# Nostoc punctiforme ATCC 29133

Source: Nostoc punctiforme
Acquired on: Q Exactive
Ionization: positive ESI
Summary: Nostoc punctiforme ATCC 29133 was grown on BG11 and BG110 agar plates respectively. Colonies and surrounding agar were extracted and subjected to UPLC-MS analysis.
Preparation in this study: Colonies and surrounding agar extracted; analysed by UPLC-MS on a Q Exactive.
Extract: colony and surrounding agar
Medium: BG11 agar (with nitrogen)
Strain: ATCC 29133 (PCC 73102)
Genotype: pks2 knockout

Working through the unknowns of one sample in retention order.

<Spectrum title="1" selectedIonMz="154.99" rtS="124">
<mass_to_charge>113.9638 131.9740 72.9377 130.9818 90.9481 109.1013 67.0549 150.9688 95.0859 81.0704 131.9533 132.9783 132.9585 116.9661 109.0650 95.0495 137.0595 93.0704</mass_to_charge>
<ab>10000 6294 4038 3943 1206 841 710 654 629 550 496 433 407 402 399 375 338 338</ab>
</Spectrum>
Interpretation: Reads as iron adduct ion (FeC4H7N2O+). (p = 0.94)

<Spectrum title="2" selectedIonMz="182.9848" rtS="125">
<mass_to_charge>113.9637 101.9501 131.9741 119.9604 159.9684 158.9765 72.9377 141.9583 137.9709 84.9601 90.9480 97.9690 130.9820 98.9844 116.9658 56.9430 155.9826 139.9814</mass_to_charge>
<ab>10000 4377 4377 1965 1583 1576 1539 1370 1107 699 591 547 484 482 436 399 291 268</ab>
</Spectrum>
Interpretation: Likely inorganic or metal-containing ion. (p = 0.80)

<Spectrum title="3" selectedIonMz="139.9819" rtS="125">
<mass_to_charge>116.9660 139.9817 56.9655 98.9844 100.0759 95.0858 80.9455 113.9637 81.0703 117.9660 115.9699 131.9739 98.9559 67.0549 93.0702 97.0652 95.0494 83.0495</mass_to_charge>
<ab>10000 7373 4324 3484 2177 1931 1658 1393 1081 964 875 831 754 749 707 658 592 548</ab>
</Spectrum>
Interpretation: Unassigned.

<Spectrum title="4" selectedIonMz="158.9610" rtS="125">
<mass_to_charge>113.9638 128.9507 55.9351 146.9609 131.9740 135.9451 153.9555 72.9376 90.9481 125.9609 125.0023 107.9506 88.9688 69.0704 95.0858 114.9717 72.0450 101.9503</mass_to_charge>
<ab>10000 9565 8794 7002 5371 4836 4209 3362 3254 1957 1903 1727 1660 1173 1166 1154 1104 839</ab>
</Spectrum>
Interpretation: Likely inorganic or metal-containing ion. (p = 0.80)

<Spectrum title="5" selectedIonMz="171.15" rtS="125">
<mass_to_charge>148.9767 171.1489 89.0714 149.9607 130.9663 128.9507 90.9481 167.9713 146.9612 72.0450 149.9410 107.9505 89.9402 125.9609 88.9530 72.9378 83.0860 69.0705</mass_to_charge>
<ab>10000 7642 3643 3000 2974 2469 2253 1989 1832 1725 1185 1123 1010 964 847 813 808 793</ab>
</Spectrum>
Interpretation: By mass alone: 89.0714 C3H9N2O+, 83.0860 C6H11+, 72.0450 C3H6NO+, 69.0705 C5H9+.

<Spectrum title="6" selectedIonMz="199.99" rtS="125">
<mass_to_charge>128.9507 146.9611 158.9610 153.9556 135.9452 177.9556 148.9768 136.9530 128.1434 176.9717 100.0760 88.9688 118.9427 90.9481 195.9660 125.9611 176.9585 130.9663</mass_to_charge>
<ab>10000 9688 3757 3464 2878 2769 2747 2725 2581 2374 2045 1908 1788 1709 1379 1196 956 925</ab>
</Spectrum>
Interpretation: Likely inorganic or metal-containing ion. (p = 0.80)

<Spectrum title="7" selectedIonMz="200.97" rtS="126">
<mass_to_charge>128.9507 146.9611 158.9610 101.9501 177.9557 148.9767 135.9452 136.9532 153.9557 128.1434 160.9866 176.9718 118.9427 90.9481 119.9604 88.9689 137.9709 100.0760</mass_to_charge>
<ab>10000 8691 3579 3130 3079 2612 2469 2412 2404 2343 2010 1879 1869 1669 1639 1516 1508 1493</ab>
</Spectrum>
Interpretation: Likely inorganic or metal-containing ion. (p = 0.80)

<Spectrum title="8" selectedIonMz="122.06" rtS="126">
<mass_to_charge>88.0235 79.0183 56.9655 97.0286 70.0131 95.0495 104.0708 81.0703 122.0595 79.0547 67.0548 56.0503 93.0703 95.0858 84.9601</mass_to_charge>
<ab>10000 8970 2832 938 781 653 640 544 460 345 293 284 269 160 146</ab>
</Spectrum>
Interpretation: By mass alone: 95.0495 C6H7O+, 79.0183 C5H3O+.

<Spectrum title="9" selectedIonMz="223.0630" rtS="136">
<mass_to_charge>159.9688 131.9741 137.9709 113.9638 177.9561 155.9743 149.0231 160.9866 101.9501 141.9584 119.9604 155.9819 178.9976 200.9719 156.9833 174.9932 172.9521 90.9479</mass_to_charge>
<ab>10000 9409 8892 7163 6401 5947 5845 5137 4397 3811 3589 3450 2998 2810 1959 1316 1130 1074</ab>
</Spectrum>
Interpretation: Unknown.

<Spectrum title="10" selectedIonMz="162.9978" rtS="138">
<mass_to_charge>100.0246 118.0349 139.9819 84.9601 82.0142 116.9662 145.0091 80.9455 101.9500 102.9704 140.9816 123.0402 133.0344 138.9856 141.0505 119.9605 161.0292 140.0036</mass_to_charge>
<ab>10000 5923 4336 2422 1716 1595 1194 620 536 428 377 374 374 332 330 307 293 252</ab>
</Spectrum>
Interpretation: Likely inorganic or metal-containing ion. A better scan would help confirm this. (p = 0.78)

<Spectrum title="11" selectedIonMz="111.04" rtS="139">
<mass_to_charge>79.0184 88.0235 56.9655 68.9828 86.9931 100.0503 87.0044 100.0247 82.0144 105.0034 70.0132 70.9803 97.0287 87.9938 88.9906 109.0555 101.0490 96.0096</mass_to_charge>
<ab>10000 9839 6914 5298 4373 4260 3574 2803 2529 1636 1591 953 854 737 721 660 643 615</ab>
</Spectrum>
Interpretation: Unknown.

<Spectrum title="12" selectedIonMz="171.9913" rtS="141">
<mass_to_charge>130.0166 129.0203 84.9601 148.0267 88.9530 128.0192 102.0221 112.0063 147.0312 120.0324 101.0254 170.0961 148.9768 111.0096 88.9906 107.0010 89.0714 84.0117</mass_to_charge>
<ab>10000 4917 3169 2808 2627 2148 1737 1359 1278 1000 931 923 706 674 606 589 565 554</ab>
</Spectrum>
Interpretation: Likely metal adduct ion. (p = 0.55)

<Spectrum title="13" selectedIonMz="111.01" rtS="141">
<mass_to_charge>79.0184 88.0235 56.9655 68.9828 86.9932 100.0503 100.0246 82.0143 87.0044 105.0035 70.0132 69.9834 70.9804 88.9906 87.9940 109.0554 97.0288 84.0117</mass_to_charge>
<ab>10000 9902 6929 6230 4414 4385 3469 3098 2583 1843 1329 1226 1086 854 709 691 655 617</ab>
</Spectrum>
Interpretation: By mass alone: 79.0184 C5H3O+.

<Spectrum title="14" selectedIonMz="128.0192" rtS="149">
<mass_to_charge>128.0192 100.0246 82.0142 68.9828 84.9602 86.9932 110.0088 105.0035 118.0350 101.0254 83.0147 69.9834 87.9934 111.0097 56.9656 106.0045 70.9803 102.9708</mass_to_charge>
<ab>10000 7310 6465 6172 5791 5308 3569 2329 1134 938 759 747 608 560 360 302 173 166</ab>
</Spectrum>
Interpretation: Reads as magnesium adduct ion (MgC3H6NO3+). (p = 0.56)

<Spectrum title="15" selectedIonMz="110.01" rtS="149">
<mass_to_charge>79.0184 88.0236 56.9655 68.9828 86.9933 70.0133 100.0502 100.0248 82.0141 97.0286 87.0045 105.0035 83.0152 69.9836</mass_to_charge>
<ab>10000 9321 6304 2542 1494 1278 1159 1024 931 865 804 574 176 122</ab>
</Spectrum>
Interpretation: Not annotated.

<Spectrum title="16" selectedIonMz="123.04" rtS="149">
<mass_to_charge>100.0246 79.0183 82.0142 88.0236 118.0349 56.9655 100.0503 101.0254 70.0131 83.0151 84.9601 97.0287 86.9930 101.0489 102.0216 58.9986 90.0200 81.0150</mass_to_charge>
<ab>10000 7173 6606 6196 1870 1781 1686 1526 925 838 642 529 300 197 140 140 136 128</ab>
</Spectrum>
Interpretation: By mass alone: 100.0503 C3H6N3O+.

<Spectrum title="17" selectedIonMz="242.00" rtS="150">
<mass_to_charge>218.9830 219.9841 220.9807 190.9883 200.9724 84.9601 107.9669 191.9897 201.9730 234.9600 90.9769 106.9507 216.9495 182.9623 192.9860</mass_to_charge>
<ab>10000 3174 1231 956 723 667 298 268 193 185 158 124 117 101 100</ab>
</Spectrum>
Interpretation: Likely inorganic or metal-containing ion. (p = 0.80)

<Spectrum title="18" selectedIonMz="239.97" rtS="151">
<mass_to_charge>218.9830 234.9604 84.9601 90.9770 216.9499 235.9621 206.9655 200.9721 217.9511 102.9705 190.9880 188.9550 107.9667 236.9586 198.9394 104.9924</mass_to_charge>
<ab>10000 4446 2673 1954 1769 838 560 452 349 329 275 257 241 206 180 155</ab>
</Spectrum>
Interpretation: Likely inorganic or metal-containing ion. (p = 0.80)

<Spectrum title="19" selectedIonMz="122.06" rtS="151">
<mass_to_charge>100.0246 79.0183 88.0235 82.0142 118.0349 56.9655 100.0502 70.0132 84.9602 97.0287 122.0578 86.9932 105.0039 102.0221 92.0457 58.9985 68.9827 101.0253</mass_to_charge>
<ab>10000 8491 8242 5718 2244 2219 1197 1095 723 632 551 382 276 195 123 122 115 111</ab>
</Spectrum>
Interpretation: By mass alone: 79.0183 C5H3O+.

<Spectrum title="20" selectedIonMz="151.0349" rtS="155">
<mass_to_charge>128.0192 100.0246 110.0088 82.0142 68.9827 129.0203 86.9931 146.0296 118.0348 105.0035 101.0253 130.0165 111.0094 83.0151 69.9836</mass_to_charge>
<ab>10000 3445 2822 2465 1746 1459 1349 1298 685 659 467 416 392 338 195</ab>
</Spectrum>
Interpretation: Reads as magnesium adduct ion (MgC5H7N2O2+). (p = 0.79)

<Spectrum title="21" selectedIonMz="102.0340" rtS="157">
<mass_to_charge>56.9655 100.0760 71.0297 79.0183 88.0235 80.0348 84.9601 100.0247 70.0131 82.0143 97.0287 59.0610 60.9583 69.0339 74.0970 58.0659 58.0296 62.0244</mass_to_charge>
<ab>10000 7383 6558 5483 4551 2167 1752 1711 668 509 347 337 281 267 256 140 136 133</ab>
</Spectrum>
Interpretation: Not annotated.

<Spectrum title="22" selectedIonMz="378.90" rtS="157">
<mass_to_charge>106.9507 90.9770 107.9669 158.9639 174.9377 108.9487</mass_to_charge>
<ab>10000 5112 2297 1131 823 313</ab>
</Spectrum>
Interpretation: Likely inorganic or metal-containing ion. (p = 0.80)

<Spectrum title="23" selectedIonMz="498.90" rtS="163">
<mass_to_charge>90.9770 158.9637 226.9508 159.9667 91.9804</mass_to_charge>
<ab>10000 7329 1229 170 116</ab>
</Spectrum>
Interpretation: Reads as salt cluster ion (C7H3O10F6Na6+). (p = 0.96)

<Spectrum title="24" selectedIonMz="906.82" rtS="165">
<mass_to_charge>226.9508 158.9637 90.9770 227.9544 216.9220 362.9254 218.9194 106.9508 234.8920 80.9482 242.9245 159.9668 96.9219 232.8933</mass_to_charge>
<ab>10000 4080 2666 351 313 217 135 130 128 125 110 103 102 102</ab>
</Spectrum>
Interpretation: Reads as salt cluster ion (C13H13O26Na14+). A better scan would help confirm this. (p = 0.83)

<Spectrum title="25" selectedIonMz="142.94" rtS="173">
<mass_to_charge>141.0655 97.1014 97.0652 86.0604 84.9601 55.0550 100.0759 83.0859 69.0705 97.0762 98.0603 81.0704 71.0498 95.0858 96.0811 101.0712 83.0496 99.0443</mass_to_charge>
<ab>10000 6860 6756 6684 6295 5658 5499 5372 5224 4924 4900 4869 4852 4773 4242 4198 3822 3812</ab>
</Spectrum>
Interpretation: No annotation.
